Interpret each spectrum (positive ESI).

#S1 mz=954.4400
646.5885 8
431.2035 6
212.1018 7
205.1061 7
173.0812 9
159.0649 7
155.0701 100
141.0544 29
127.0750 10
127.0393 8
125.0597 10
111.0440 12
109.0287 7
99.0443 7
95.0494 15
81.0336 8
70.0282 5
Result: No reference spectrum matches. No confident formula. Low-mass fragments fit 155.0701 C8H11O3+, 127.0393 C6H7O3+, 125.0597 C7H9O2+, 111.0440 C6H7O2+, 109.0287 C6H5O2+, 99.0443 C5H7O2+, 95.0494 C6H7O+, 81.0336 C5H5O+, 70.0282 C3H4NO+. Eluted at 4.9 min.

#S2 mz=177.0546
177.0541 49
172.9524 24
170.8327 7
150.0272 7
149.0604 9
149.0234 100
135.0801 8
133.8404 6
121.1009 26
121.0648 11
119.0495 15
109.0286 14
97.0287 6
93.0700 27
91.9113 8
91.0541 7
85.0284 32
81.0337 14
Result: Ion C10H9O3+, likely [M+H]+ of C10H8O3; structure open. Eluted at 5.0 min.
Fragment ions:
- 177.0541 = C10H9O3+ (precursor)
- 149.0604 = C9H9O2+ (loss of CO)
- 149.0234 = C8H5O3+ (loss of C2H4)
- 121.0648 = C8H9O+ (loss of C2O2)
- 119.0495 = C8H7O+ (loss of C2H2O2)
- 109.0286 = C6H5O2+ (loss of C4H4O)
- 97.0287 = C5H5O2+ (loss of C5H4O)
- 93.0700 = C7H9+ (loss of C3O3)
- 91.0541 = C7H7+ (loss of C3H2O3)
- 85.0284 = C4H5O2+ (loss of C6H4O)
- 81.0337 = C5H5O+ (loss of C5H4O2)
Candidates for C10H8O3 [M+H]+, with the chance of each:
- 4-oxo-2,3-dihydrochromene-6-carbaldehyde, O=Cc1ccc2c(c1)C(=O)CCO2, p=5%
- 3a,8b-dihydroindeno[1,2-d][1,3]dioxol-4-one, O=C1c2ccccc2C2OCOC12, p=4%
- 4-hydroxy-3-methyl-1-benzofuran-5-carbaldehyde, Cc1coc2ccc(C=O)c(O)c12, p=3%
- none of these, p=88%

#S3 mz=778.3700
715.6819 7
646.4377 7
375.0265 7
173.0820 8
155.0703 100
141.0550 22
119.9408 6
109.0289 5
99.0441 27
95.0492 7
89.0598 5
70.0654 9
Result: Best ion formula, uncertain: C32H60NO20+. Eluted at 5.0 min.
Fragment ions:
- 375.0265 = C6H15O18+
- 155.0703 = C8H11O3+
- 141.0550 = C7H9O3+
- 109.0289 = C6H5O2+
- 99.0441 = C5H7O2+
- 95.0492 = C6H7O+
- 89.0598 = C4H9O2+

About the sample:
Species: Homo sapiens
MS platform: Q Exactive
Time: 10:00 h
Extract: 80% methanol
Material: saliva
Title: SEED - Saliva Dataset
MassIVE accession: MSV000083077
